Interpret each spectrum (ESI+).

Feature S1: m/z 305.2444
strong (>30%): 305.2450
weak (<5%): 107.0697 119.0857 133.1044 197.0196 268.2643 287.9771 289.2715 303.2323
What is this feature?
Composition C18H34NaO2+; not identified further. Another ion of the same compound would help confirm this. Eluted at 416 s.

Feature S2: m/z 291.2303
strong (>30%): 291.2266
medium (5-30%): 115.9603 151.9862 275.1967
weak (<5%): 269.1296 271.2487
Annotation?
Tentative composition C17H32NaO2+. Another ion of the same compound would help confirm this. Eluted at 407 s.

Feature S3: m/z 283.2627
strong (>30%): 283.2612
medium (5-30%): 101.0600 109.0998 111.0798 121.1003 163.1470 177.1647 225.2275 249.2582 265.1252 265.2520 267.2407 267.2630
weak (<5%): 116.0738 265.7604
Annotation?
Tentative composition C18H35O2+. Eluted at 420 s.

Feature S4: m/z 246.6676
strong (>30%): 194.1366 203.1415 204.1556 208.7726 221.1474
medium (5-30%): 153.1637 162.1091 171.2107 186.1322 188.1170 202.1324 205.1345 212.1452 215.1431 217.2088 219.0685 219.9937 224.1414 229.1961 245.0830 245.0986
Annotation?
Not annotated. Eluted at 418 s.

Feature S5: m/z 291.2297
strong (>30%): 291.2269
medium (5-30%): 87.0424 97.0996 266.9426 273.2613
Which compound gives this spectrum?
Tentative composition C17H32NaO2+. Another ion of the same compound would help confirm this. Eluted at 420 s.

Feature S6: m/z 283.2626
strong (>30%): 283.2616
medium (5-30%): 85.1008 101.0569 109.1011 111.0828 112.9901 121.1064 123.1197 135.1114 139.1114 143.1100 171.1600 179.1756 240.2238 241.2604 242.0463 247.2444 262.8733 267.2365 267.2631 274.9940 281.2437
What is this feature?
Likely formula C18H34O2 ([M+H]+, ion C18H35O2+). Eluted at 406 s.

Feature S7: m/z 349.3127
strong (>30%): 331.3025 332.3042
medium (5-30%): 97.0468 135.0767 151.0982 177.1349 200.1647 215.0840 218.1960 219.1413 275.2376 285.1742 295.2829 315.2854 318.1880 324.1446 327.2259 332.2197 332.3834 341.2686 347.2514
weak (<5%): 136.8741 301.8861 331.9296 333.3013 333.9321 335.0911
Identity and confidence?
Losses from the precursor: H2O to 331.3025. Candidate ion formulas, none certain: C23H41O2+, score 0.55. The first would be C23H40O2 as [M+H]+. If C23H41O2+: fragments: 331.3025 C23H39O+, 275.2376 C19H31O+. Eluted at 413 s.

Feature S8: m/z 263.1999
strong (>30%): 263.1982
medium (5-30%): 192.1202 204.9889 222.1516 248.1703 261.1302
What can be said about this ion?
Composition C15H28NaO2+; not identified further. Another ion of the same compound would help confirm this. Eluted at 413 s.

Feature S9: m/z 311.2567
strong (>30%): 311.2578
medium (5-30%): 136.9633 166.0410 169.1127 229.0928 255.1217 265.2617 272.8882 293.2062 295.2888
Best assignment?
Composition C17H36NaO3+; not identified further. Another ion of the same compound would help confirm this. Eluted at 417 s.

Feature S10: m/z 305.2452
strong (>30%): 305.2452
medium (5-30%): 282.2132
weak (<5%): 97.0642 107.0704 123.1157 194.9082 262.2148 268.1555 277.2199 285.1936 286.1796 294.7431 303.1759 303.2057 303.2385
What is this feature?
Tentative composition C18H34NaO2+. Another ion of the same compound would help confirm this. Eluted at 419 s.

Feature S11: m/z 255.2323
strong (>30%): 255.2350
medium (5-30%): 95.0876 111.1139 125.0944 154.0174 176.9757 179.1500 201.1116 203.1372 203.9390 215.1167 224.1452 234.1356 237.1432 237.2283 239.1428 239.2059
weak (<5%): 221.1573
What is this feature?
Tentative composition C16H31O2+. A better scan would help confirm this. Much of the strong signal is not assigned to this ion. Eluted at 413 s.

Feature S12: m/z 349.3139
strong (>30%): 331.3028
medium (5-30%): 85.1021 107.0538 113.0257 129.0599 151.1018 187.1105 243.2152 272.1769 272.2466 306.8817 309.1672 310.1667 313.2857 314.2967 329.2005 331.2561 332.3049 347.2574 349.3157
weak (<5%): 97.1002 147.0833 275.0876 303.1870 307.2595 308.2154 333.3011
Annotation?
Losses from the precursor: H2O to 331.3028. Candidate ion formulas, none certain: C23H41O2+, score 0.59. The first would be C23H40O2 as [M+H]+. If C23H41O2+: peaks explained: 331.3028 C23H39O+, 313.2857 C23H37+, 85.1021 C6H13+. Eluted at 410 s.

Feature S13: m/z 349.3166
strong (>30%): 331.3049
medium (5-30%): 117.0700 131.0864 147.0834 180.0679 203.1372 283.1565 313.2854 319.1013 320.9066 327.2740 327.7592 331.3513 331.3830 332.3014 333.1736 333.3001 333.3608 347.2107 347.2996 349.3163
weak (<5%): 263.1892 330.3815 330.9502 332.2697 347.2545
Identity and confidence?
Losses from the precursor: H2O to 331.3049. Candidate ion formulas, none certain: C20H42N2NaO+, score 0.09. Eluted at 406 s.

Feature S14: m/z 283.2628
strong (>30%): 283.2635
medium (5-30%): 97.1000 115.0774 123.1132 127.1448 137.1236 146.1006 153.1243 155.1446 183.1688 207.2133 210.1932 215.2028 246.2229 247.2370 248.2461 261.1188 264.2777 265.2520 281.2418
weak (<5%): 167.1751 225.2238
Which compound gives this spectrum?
Composition C18H35O2+; not identified further. Eluted at 416 s.

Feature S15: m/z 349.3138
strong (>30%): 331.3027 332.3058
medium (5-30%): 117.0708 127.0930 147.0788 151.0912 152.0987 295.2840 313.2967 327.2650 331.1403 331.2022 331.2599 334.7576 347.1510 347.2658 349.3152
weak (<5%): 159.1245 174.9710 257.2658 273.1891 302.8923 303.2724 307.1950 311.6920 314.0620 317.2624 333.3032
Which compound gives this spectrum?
Losses from the precursor: H2O to 331.3027. Candidate ion formulas, none certain: C23H41O2+, score 0.69. The first would be C23H40O2 as [M+H]+. If C23H41O2+: fragment formulas: 331.3027 C23H39O+, 147.0788 C10H11O+, 117.0708 C9H9+. Eluted at 409 s.

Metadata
Acquired on: maXis
Sample: run type: blank; method: C18 reverse phase, ESI positive, maXis
Title: Shiseido skin samples
MassIVE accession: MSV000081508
